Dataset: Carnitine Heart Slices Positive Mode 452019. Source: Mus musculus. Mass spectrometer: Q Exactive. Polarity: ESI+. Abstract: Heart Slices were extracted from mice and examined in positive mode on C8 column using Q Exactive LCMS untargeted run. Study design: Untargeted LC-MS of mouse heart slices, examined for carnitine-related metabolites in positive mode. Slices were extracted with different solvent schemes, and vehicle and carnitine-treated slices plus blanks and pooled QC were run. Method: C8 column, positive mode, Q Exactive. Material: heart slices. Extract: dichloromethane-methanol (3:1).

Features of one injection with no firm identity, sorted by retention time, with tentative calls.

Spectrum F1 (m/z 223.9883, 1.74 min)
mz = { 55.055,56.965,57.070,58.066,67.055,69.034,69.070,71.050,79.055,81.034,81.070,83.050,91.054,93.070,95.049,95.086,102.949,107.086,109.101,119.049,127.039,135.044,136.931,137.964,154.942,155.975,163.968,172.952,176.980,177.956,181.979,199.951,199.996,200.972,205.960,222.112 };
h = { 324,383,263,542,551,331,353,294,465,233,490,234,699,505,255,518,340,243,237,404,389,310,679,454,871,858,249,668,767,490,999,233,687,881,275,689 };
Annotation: Likely inorganic or metal-containing ion. A better scan would help confirm this.

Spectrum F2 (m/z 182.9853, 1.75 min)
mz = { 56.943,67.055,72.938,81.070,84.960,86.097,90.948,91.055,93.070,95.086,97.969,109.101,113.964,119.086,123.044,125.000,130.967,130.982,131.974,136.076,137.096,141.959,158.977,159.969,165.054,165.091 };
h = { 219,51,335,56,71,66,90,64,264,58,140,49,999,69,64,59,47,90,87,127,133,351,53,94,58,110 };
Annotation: Likely inorganic or metal-containing ion.

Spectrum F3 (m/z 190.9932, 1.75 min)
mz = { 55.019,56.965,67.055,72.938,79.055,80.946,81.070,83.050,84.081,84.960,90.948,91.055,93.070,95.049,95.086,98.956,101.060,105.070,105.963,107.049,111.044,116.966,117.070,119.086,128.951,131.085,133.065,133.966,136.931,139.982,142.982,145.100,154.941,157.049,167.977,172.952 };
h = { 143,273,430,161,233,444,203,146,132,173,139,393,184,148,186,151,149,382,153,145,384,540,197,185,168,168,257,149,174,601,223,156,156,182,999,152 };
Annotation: Likely inorganic or metal-containing ion. A better scan would help confirm this.

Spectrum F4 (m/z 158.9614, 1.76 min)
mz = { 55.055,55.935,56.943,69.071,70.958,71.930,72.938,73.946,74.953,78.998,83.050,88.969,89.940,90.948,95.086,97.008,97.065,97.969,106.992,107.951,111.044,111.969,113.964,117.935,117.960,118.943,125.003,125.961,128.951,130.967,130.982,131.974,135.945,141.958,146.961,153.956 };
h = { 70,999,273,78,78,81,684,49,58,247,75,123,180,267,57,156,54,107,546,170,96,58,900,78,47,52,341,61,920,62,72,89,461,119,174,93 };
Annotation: Likely inorganic or metal-containing ion.

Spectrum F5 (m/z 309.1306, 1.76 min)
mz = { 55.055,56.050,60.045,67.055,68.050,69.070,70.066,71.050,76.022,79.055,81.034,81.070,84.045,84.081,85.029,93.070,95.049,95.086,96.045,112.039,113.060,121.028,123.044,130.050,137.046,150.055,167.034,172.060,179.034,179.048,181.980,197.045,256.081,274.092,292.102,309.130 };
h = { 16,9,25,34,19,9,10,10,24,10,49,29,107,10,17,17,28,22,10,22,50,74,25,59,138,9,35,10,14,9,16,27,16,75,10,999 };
ann = ["C4H7+","","","C5H7+","","C5H9+","","C4H7O+","","C6H7+","C5H5O+","C6H9+","","","C4H5O2+","C7H9+","C6H7O+","C7H11+","","","C6H9O2+","C7H5O2+","C7H7O2+","","C4H9O5+","","C8H7O4+","","","","","C9H9O5+","","","","C14H22NaO6+ (precursor)"]
Annotation: Ion formula probably C14H22NaO6+. Another ion of the same compound would help confirm this.

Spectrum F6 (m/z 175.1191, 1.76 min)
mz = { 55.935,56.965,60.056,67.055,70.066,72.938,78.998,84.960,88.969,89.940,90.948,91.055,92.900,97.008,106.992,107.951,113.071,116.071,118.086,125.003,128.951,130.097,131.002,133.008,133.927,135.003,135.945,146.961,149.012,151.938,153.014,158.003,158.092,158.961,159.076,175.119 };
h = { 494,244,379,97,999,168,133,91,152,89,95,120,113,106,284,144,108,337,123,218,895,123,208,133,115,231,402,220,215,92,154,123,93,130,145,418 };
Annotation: [M+H]+ of C6H14N4O2, probably Arginine, NC(N)=NCCCC(N)C(=O)O. Much of the strong signal is not assigned to this ion.

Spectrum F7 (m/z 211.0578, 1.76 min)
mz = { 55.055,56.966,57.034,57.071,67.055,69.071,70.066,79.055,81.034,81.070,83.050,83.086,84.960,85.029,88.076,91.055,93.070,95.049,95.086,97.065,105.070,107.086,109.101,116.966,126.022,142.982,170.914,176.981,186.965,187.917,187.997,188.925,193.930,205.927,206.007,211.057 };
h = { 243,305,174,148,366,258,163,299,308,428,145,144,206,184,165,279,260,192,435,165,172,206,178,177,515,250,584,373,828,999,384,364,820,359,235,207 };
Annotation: By mass alone: 97.065 C6H9O+, 95.049 C6H7O+, 85.029 C4H5O2+, 83.086 C6H11+, 83.050 C5H7O+, 81.070 C6H9+, 81.034 C5H5O+, 79.055 C6H7+, 69.071 C5H9+, 67.055 C5H7+, 57.071 C4H9+, 57.034 C3H5O+, 55.055 C4H7+.

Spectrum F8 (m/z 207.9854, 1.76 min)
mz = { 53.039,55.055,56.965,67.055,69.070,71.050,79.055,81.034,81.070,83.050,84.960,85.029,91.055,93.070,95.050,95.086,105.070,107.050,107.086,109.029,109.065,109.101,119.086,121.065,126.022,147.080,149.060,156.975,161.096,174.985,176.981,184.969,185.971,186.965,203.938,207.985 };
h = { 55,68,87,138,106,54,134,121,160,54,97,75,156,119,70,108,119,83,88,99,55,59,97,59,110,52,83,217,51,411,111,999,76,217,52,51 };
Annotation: No confident match or formula.

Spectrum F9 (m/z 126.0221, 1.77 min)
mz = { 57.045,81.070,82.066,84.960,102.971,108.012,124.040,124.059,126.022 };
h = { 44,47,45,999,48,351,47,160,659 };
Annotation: The ion is C2H8NO3S+. Much of the strong signal is not assigned to this ion.

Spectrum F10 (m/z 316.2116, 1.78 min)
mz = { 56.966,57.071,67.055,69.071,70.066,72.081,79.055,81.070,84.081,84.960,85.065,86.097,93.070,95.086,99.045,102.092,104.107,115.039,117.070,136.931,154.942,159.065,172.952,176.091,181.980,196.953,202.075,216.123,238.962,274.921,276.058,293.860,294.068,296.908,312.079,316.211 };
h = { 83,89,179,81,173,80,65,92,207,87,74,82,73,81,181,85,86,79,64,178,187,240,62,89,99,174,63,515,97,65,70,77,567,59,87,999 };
ann = ["","C4H9+","C5H7+","C5H9+","C4H8N+","C4H10N+","C6H7+","C6H9+","C5H10N+","","C5H9O+","C5H12N+","C7H9+","C7H11+","C5H7O2+","C5H12NO+","C5H14NO+","C5H7O3+","C9H9+","","","C7H11O4+","","C7H14NO4+","","","","C10H18NO4+","","","","","","","","C16H30NO5+ (precursor)"]
Annotation: C16H30NO5+; most likely C16H29NO5 as [M+H]+. No structure assigned.
Possible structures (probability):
  COC(=O)CCC(=O)OCCN1C(C)(C)CC(O)CC1(C)C as [M+H]+, p=0.40
  C=C(CC(=O)OC)OOCCN1C(C)(C)CC(O)CC1(C)C as [M+H]+, p=0.08
  CCCCCCCCC1OC(=O)C2OC(OC(C)=O)CC12 as [M+NH4]+, p=0.04
  COC(=O)CCC(=O)OCCN1C(C)(C)CCC(O)C1(C)C as [M+H]+, p=0.04
  something else, p=0.44

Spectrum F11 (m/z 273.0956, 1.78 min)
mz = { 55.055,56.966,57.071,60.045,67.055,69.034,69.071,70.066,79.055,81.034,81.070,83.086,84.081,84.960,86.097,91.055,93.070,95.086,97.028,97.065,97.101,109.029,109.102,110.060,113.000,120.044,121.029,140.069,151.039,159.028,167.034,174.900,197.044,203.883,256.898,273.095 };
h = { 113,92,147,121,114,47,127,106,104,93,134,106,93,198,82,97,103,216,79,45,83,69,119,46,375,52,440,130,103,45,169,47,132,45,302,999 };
ann = ["C4H7+","","C4H9+","C2H6NO+","C5H7+","C4H5O+","C5H9+","C4H8N+","C6H7+","C5H5O+","C6H9+","C6H11+","C5H10N+","","C5H12N+","C7H7+","C7H9+","C7H11+","C5H5O2+","C6H9O+","C7H13+","C6H5O2+","C8H13+","C6H8NO+","","C7H6NO+","C7H5O2+","C5H11NNaO2+","C8H7O3+","C5H4N4NaO+","","","C8H6N4NaO+ (C3H8O2 lost)","","","C11H14N4NaO3+ (precursor)"]
Annotation: Ion formula probably C11H14N4NaO3+. Another ion of the same compound would help confirm this.

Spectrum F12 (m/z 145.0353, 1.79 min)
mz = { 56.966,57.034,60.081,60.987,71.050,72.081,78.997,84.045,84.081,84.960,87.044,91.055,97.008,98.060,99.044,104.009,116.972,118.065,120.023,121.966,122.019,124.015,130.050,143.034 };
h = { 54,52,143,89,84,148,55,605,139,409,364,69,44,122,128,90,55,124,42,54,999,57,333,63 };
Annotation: By mass alone: 99.044 C5H7O2+.

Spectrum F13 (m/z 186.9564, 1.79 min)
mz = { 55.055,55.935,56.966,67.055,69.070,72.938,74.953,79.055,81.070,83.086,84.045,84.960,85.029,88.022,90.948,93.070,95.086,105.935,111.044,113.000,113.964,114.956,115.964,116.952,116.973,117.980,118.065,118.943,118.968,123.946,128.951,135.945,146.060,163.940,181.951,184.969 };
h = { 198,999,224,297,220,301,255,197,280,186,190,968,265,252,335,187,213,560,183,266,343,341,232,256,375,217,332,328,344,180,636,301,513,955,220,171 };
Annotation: Likely inorganic or metal-containing ion.

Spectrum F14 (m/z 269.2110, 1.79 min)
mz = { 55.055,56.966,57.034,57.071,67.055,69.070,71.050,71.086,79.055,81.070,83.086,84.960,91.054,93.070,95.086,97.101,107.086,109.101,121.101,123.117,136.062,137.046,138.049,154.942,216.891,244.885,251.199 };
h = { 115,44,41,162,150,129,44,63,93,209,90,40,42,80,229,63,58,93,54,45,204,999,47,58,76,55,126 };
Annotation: The ion is C16H29O3+. Much of the strong signal is not assigned to this ion.

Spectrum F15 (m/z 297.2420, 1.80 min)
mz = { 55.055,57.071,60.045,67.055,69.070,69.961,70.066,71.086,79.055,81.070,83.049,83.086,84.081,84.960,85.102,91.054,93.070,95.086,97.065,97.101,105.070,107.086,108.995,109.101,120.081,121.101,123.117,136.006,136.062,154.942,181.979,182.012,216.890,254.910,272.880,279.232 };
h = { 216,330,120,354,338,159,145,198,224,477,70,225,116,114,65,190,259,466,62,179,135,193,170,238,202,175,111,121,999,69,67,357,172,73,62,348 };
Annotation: Mass differences fit H2O to 279.232. By mass alone: 123.117 C9H15+, 121.101 C9H13+, 109.101 C8H13+, 107.086 C8H11+, 97.101 C7H13+, 97.065 C6H9O+, 95.086 C7H11+, 93.070 C7H9+, 91.054 C7H7+, 85.102 C6H13+, 84.081 C5H10N+, 83.086 C6H11+, 83.049 C5H7O+, 81.070 C6H9+, 79.055 C6H7+, 71.086 C5H11+, 70.066 C4H8N+, 69.070 C5H9+, 67.055 C5H7+, 60.045 C2H6NO+, 57.071 C4H9+, 55.055 C4H7+. Commonly read as 91.054 (benzyl or tropylium), though other structures fit.

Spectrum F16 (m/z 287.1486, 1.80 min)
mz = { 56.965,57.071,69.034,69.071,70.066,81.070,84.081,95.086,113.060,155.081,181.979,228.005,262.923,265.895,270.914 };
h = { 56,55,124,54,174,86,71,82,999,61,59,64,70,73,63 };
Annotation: By mass alone: 113.060 C6H9O2+, 95.086 C7H11+, 84.081 C5H10N+, 81.070 C6H9+, 70.066 C4H8N+, 69.071 C5H9+, 69.034 C4H5O+, 57.071 C4H9+. Commonly read as 70.066 (proline immonium), though other structures fit.
